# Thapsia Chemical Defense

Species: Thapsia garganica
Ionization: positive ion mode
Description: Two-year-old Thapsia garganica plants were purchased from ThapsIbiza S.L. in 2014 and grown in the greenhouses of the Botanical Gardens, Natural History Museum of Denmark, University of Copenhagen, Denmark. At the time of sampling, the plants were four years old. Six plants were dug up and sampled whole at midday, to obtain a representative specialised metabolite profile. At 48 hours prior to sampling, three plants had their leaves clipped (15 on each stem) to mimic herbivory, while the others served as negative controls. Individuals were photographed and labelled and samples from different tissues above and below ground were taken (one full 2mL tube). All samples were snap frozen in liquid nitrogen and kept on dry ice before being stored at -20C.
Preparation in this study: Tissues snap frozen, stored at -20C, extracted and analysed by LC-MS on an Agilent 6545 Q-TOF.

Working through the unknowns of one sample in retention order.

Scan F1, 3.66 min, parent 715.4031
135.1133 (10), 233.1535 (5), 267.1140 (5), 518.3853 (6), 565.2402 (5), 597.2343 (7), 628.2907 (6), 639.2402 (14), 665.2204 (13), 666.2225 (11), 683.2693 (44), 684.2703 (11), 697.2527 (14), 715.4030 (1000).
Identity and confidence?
Ion formula C38H60NaO11+; adduct and structure open. This scan alone may not settle the call.

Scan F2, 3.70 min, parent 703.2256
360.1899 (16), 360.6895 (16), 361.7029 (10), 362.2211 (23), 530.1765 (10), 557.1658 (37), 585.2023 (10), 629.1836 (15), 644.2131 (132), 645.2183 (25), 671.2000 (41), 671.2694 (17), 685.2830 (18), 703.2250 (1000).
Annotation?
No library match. No formula scored well. Mass differences fit CH4O to 671.2000, C6H10O4 to 557.1658.

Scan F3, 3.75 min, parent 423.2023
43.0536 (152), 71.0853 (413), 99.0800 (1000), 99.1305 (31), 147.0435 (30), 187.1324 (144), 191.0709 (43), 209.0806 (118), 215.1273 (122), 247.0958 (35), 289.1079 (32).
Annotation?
Ion formula probably C22H31O8+. This scan alone may not settle the call. Estimated probability 0.75.
Fragment ions: 43.0536 C3H7+ | 71.0853 C5H11+ | 99.0800 C6H11O+ | 187.1324 C10H19O3+ | 191.0709 C11H11O3+ | 209.0806 C11H13O4+ | 215.1273 C11H19O4+

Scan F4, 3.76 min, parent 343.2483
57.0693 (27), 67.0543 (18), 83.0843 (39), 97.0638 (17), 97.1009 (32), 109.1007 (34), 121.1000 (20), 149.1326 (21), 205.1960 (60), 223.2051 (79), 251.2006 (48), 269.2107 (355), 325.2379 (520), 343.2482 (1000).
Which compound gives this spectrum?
C19H35O5+; most likely C19H34O5 as [M+H]+. No structure assigned. Estimated probability 0.81.
Fragment ions: 57.0693 C4H9+ | 83.0843 C6H11+ | 97.1009 C7H13+ | 109.1007 C8H13+ | 149.1326 C11H17+ (loss of C8H18O5) | 205.1960 C15H25+ (loss of C4H10O5) | 223.2051 C15H27O+ (loss of C4H8O4) | 251.2006 C16H27O2+ (loss of C3H8O3) | 269.2107 C16H29O3+ (loss of C3H6O2) | 325.2379 C19H33O4+ (loss of H2O) | 343.2482 C19H35O5+ precursor
Structure candidates for C19H34O5 [M+H]+, most likely first: 2-(hydroxymethyl)-1,4-dioxacycloicosane-5,20-dione, O=C1CCCCCCCCCCCCCCC(=O)OC(CO)CO1 0.15 | 3-hydroxy-1,5-dioxacyclohenicosane-6,21-dione, O=C1CCCCCCCCCCCCCCC(=O)OCC(O)CO1 0.05 | not listed 0.80

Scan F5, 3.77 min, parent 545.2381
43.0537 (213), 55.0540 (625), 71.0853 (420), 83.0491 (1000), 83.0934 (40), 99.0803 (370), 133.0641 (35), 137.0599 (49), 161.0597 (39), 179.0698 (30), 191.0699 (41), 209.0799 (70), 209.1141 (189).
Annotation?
Tentatively Neohelmanthicin C, CC=C(C)C(=O)OC(c1cc(OC)c2c(c1)OCO2)C(C)OC(=O)C(C)(O)C(C)OC(=O)CCCCC (C27H38O10, [M+Na]+). Estimated probability 0.58.
Fragment ions: 43.0537 C3H7+ | 55.0540 C4H7+ | 71.0853 C5H11+ | 83.0491 C5H7O+ | 99.0803 C6H11O+ | 137.0599 C8H9O2+ | 191.0699 C11H11O3+ | 209.0799 C11H13O4+ | 209.1141 C10H18NaO3+
Structure candidates for C27H38O10 [M+Na]+, most likely first: Neohelmanthicin C, CC=C(C)C(=O)OC(c1cc(OC)c2c(c1)OCO2)C(C)OC(=O)C(C)(O)C(C)OC(=O)CCCCC 0.58 | not listed 0.42

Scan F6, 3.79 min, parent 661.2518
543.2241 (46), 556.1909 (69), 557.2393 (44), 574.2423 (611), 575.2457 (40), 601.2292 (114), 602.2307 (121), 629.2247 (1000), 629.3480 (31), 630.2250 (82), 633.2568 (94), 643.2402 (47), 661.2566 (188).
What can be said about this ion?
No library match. Candidate ion formulas, none certain: C33H41O14+, score 0.67. Top candidate: [M+H]+ of C33H40O14. Under C33H41O14+: fragments: 643.2402 C33H39O13+, 633.2568 C32H41O13+, 629.2247 C32H37O13+, 601.2292 C31H37O12+, 557.2393 C30H37O10+, 543.2241 C29H35O10+. Mass differences fit CH4O to 629.2247, C2H4O2 to 601.2292.

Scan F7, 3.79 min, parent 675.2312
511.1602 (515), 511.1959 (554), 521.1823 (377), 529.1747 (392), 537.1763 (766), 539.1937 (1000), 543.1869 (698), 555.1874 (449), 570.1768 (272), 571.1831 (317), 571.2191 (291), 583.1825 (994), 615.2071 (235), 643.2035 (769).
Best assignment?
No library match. No formula scored well. Mass differences fit CH4O to 643.2035, C2H4O2 to 615.2071, C5H8O4 to 543.1869, C6H10O4 to 529.1747.

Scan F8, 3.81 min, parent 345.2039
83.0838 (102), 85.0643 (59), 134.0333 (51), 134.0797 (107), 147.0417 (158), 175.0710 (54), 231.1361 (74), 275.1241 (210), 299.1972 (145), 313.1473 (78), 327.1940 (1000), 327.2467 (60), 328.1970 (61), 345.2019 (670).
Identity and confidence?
Ion formula probably C19H30NaO4+. This scan alone may not settle the call. Estimated probability 0.75.
Fragment ions: 85.0643 C5H9O+ | 147.0417 C7H8NaO2+ (loss of C12H22O2) | 275.1241 C14H20NaO4+ (loss of C5H10) | 299.1972 C18H28NaO2+ (loss of CH2O2) | 327.1940 C19H28NaO3+ (loss of H2O) | 345.2019 C19H30NaO4+ precursor

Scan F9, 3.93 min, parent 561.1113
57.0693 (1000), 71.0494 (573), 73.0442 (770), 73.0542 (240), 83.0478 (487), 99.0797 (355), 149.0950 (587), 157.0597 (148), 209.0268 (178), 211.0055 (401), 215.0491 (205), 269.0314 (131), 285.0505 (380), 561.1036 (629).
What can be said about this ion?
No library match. No formula scored well. Low-mass fragments fit 71.0494 C4H7O+, 57.0693 C4H9+.

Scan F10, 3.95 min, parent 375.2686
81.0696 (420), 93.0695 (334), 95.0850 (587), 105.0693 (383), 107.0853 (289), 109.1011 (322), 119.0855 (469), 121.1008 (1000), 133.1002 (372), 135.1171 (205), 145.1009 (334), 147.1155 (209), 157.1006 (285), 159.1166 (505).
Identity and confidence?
Ion formula probably C27H35O+. Estimated probability 0.74.
Fragment ions: 81.0696 C6H9+ | 93.0695 C7H9+ | 95.0850 C7H11+ | 105.0693 C8H9+ | 107.0853 C8H11+ | 109.1011 C8H13+ | 119.0855 C9H11+ | 121.1008 C9H13+ | 133.1002 C10H13+ | 135.1171 C10H15+ | 145.1009 C11H13+ | 147.1155 C11H15+ | 157.1006 C12H13+ | 159.1166 C12H15+
Structure candidates, most likely first: 3-hydroxy-10'-apo-alpha-carotenal, CC(C=CC=O)=CC=CC=C(C)C=CC=C(C)C=CC1C(C)=CC(O)CC1(C)C as [M+H-H2O]+ 0.13 | CC(C=CC=O)=CC=CC=C(C)C=CC=C(C)C=CC1C(C)=CC=CC1(C)C as [M+H]+ (in silico) 0.09 | not listed 0.78

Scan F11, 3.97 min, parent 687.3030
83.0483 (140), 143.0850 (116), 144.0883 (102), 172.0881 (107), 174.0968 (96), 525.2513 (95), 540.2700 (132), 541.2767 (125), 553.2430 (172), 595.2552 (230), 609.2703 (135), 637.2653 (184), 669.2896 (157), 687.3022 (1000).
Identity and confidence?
Ion formula probably C37H43N4O9+. Likely class: Tetrapyrroles and derivatives. Estimated probability 0.79.
Fragment ions: 83.0483 C5H7O+ | 143.0850 C11H11+ | 172.0881 C12H12O+• | 595.2552 C34H35N4O6+ (loss of C3H8O3) | 609.2703 C35H37N4O6+ (loss of C2H6O3) | 637.2653 C36H37N4O7+ (loss of CH6O2) | 669.2896 C37H41N4O8+ (loss of H2O) | 687.3022 C37H43N4O9+ precursor
Structure candidates for C37H42N4O9 [M+H]+, most likely first: C=CC1=C(C)C(=Cc2[nH]c(C=C3NC(=O)C(C)=C3CCC(=O)OC)c(CCC(=O)OC)c2C)N=C1C=C1NC(=O)C(C(O)COC(C)=O)=C1C (in silico) 0.05 | C=CC1=C(C)C(=CC2=NC(=Cc3[nH]c(C=C4NC(=O)C(C)=C4CCC(=O)OC)c(CCC(=O)OC)c3C)C(C)=C2C(O)COC(C)=O)NC1=O (in silico) 0.05 | not listed 0.90

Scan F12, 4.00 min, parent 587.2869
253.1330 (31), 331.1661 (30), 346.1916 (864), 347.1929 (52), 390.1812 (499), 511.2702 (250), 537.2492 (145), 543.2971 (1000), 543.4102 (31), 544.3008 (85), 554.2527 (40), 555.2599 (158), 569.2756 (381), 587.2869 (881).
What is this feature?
C33H39N4O6+; most likely C33H38N4O6 as [M+H]+. No structure assigned. Likely class: Tetrapyrroles and derivatives. Estimated probability 0.86.
Fragment ions: 346.1916 C22H24N3O+ | 390.1812 C23H24N3O3+ (loss of C10H15NO3) | 511.2702 C31H35N4O3+ (loss of C2H4O3) | 537.2492 C32H33N4O4+ (loss of CH6O2) | 543.2971 C32H39N4O4+ (loss of CO2) | 555.2599 C32H35N4O5+ (loss of CH4O) | 569.2756 C33H37N4O5+ (loss of H2O) | 587.2869 C33H39N4O6+ precursor

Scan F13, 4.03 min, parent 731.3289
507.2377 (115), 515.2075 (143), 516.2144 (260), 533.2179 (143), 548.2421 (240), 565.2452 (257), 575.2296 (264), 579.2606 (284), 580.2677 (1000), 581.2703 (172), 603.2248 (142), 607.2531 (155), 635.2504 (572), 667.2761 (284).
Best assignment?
C39H47N4O10+; most likely C39H46N4O10 as [M+H]+. No structure assigned. This scan alone may not settle the call. Estimated probability 0.78.
Fragment ions: 515.2075 C31H31O7+ | 516.2144 C29H30N3O6+ | 548.2421 C35H34NO5+ (loss of C4H13N3O5) | 607.2531 C34H39O10+ (loss of C5H8N4) | 635.2504 C36H35N4O7+ (loss of C3H12O3) | 667.2761 C37H39N4O8+ (loss of C2H8O2)

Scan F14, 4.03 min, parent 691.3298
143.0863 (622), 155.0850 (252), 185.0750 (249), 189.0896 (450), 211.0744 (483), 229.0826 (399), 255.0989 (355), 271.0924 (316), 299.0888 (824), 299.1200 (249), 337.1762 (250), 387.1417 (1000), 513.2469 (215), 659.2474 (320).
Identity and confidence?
Tentatively CC=C(C)C(=O)OC1C(C)=C2C(C1OC(=O)CCCCCCC)C(C)(OC(C)=O)CC(OC(=O)CCC)C(O)(C(C)(O)C(=O)O)C2O (C34H52O13, [M+Na]+). This scan alone may not settle the call. Estimated probability 0.60.
Fragment ions: 143.0863 C11H11+ | 155.0850 C12H11+ | 189.0896 C12H13O2+ | 211.0744 C14H11O2+ | 229.0826 C12H14NaO3+ | 271.0924 C14H16NaO4+ | 337.1762 C20H26NaO3+
Structure candidates for C34H52O13 [M+Na]+, most likely first: CC=C(C)C(=O)OC1C(C)=C2C(C1OC(=O)CCCCCCC)C(C)(OC(C)=O)CC(OC(=O)CCC)C(O)(C(C)(O)C(=O)O)C2O 0.60 | not listed 0.40

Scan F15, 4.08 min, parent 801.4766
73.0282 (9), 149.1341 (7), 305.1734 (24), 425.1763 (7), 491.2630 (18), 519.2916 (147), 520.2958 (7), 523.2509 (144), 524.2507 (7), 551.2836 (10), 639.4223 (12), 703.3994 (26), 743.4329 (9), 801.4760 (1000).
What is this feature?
Ion formula probably C43H70NaO12+. Estimated probability 0.51.
Fragment ions: 73.0282 C3H5O2+ | 639.4223 C37H60NaO7+ (loss of C6H10O5) | 801.4760 C43H70NaO12+ precursor

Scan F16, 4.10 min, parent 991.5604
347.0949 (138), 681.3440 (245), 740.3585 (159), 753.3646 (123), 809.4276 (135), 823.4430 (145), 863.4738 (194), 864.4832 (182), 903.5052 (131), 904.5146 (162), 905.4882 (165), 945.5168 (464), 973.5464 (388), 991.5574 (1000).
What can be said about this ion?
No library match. No formula scored well. Mass differences fit H2O to 973.5464, C2H6O to 945.5168.

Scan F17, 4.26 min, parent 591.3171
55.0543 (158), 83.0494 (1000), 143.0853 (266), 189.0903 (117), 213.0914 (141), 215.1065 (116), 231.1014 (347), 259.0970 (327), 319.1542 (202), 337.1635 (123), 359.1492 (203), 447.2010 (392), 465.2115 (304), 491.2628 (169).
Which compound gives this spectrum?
Ion formula probably C32H47O10+. Estimated probability 0.89.
Fragment ions: 55.0543 C4H7+ | 83.0494 C5H7O+ | 143.0853 C11H11+ | 189.0903 C12H13O2+ | 213.0914 C14H13O2+ | 215.1065 C14H15O2+ | 231.1014 C14H15O3+ | 259.0970 C15H15O4+ | 319.1542 C18H23O5+ | 337.1635 C18H25O6+ | 359.1492 C20H23O6+ | 447.2010 C24H31O8+ (loss of C8H16O2) | 465.2115 C24H33O9+ (loss of C8H14O) | 491.2628 C27H39O8+ (loss of C5H8O2)

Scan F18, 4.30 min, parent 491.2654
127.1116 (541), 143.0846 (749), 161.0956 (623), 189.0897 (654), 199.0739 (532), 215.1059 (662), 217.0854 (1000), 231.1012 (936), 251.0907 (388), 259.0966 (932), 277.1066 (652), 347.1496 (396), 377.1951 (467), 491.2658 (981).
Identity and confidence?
C27H39O8+; most likely C27H38O8 as [M+H]+. No structure assigned. This scan alone may not settle the call. Estimated probability 0.76.
Fragment ions: 127.1116 C8H15O+ | 143.0846 C11H11+ | 161.0956 C11H13O+ | 189.0897 C12H13O2+ | 199.0739 C13H11O2+ | 215.1059 C14H15O2+ | 217.0854 C13H13O3+ | 231.1012 C14H15O3+ | 251.0907 C13H15O5+ | 259.0966 C15H15O4+ | 277.1066 C15H17O5+ | 347.1496 C19H23O6+ (loss of C8H16O2) | 377.1951 C21H29O6+ (loss of C6H10O2) | 491.2658 C27H39O8+ precursor

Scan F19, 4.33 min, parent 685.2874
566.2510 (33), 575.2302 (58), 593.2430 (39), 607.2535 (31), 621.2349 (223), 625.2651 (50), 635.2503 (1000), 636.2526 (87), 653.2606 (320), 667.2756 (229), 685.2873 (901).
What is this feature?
C37H41N4O9+; most likely C37H40N4O9 as [M+H]+. No structure assigned. Estimated probability 0.71.
Fragment ions: 621.2349 C35H33N4O7+ (loss of C2H8O2) | 625.2651 C35H37N4O7+ (loss of C2H4O2) | 635.2503 C36H35N4O7+ (loss of CH6O2) | 653.2606 C36H37N4O8+ (loss of CH4O) | 667.2756 C37H39N4O8+ (loss of H2O) | 685.2873 C37H41N4O9+ precursor
Structure candidates for C37H40N4O9 [M+H]+, most likely first: CCC1(C)C(=O)c2cc3[nH]c(cc4nc(c(C(=O)C(=O)OC)c5[nH]c(cc1n2)c(C)c5C(=O)OC)C(CCC(=O)OC)C4C)c(C)c3C(C)=O 0.08 | CCC1=C(C=O)c2cc3[nH]c(cc4nc(c5c6[nH]c(cc1n2)c(C)c6C(=O)C5(OC)C(=O)OC)C(CCC(=O)OC)C4C)c(C)c3C(O)CO (in silico) 0.03 | not listed 0.89

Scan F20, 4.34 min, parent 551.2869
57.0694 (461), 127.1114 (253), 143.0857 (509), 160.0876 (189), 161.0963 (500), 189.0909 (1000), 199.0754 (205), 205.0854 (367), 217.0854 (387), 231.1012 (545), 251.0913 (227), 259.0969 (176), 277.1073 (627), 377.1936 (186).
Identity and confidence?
C29H43O10+; most likely C29H42O10 as [M+H]+. No structure assigned. Estimated probability 0.81.
Fragment ions: 57.0694 C4H9+ | 127.1114 C8H15O+ | 143.0857 C11H11+ | 160.0876 C11H12O+• | 161.0963 C11H13O+ | 189.0909 C12H13O2+ | 199.0754 C13H11O2+ | 205.0854 C12H13O3+ | 217.0854 C13H13O3+ | 231.1012 C14H15O3+ | 251.0913 C13H15O5+ | 259.0969 C15H15O4+ | 277.1073 C15H17O5+ | 377.1936 C21H29O6+ (loss of C8H14O4)
Structure candidates for C29H44O11 [M+H-H2O]+, most likely first: CCCCCCCC(=O)OC1C(O)C(C)=C2C1C(C)(OC(C)=O)CC(OC(=O)CCC)C1(O)C2OC(=O)C1(C)O 0.11 | not listed 0.89

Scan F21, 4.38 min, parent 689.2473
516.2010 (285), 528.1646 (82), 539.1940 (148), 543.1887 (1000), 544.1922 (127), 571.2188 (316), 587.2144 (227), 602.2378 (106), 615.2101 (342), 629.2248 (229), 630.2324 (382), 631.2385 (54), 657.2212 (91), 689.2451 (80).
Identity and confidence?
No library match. Candidate ion formulas, none certain: C38H38N2NaO9+, score 0.17. Mass differences fit C2H4O2 to 629.2248, C6H10O4 to 543.1887.

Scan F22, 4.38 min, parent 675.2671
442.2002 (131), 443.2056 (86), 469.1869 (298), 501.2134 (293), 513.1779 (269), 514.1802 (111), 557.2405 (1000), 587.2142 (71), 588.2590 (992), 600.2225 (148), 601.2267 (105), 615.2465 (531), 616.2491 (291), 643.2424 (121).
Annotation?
Ion formula probably C35H39N4O10+. Estimated probability 0.51.
Fragment ions: 442.2002 C28H28NO4+ | 587.2142 C31H31N4O8+ (loss of C4H8O2) | 588.2590 C34H38NO8+ (loss of CHN3O2) | 600.2225 C34H34NO9+ (loss of CH5N3O) | 601.2267 C32H33N4O8+ (loss of C3H6O2) | 615.2465 C33H35N4O8+ (loss of C2H4O2) | 643.2424 C34H35N4O9+ (loss of CH4O)

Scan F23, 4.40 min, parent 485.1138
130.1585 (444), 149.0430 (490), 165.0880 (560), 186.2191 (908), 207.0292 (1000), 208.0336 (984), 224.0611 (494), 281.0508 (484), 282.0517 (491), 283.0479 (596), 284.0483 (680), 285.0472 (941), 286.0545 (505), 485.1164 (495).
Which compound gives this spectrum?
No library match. No formula scored well. Low-mass fragments fit 130.1585 C8H20N+.

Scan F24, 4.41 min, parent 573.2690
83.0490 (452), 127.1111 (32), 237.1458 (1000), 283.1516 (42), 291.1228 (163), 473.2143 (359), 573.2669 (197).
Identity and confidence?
[M+Na]+ of C29H42O10, probably Neohelmanthicin B, CC=C(C)C(=O)OC(c1cc(OC)c2c(c1)OCO2)C(C)OC(=O)C(C)(O)C(C)OC(=O)CCCCCCC. Likely class: Benzodioxoles. Estimated probability 0.71.
Fragment ions: 83.0490 C5H7O+ (piece *C(=O)C(C)=CC) | 237.1458 C12H22NaO3+ | 291.1228 C16H19O5+ (piece *C(C)C(OC(=O)C(C)=CC)c1cc(OC)c2c(c1)OCO2) | 573.2669 C29H42NaO10+ precursor
Structure candidates for C29H42O10 [M+Na]+, most likely first: Neohelmanthicin B, CC=C(C)C(=O)OC(c1cc(OC)c2c(c1)OCO2)C(C)OC(=O)C(C)(O)C(C)OC(=O)CCCCCCC 0.71 | not listed 0.29

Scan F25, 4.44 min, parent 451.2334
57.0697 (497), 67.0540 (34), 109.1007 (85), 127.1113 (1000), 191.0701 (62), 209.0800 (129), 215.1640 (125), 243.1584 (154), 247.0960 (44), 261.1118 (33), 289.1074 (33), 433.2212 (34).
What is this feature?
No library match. Candidate ion formulas, none certain: C24H35O8+, score 0.77; C23H36N2O5P+, score 0.12. Top candidate: [M+H]+ of C24H34O8. Under C24H35O8+: fragments: 247.0960 C14H15O4+, 243.1584 C13H23O4+, 215.1640 C12H23O3+, 209.0800 C11H13O4+, 191.0701 C11H11O3+, 127.1113 C8H15O+, 109.1007 C8H13+, 57.0697 C4H9+.

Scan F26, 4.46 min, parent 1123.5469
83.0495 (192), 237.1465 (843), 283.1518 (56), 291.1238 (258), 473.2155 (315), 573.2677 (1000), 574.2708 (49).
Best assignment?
Ion formula probably C58H84NaO20+. Likely class: Benzodioxoles. Estimated probability 0.89.
Fragment ions: 83.0495 C5H7O+ | 291.1238 C16H19O5+

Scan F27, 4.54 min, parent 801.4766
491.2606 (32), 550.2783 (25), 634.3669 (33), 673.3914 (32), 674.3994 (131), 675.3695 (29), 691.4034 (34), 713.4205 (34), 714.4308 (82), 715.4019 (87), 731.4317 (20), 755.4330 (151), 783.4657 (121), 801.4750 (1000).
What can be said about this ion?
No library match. No formula scored well. Mass differences fit H2O to 783.4657, C2H6O to 755.4330.

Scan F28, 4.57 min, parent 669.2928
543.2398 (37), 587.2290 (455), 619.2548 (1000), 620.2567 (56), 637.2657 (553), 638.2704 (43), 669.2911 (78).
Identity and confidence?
Ion formula probably C37H41N4O8+. Estimated probability 0.64.
Fragment ions: 587.2290 C35H31N4O5+ (loss of C2H10O3) | 619.2548 C36H35N4O6+ (loss of CH6O2) | 637.2657 C36H37N4O7+ (loss of CH4O) | 669.2911 C37H41N4O8+ precursor

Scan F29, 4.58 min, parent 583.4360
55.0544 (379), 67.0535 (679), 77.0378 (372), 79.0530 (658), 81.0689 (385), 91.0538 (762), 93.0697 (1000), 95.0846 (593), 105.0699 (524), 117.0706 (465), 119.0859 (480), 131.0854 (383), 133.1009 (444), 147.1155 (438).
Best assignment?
Ion formula probably C37H59O5+.
Fragment ions: 55.0544 C4H7+ | 67.0535 C5H7+ | 77.0378 C6H5+ | 79.0530 C6H7+ | 81.0689 C6H9+ | 91.0538 C7H7+ | 93.0697 C7H9+ | 95.0846 C7H11+ | 105.0699 C8H9+ | 117.0706 C9H9+ | 119.0859 C9H11+ | 131.0854 C10H11+ | 133.1009 C10H13+ | 147.1155 C11H15+
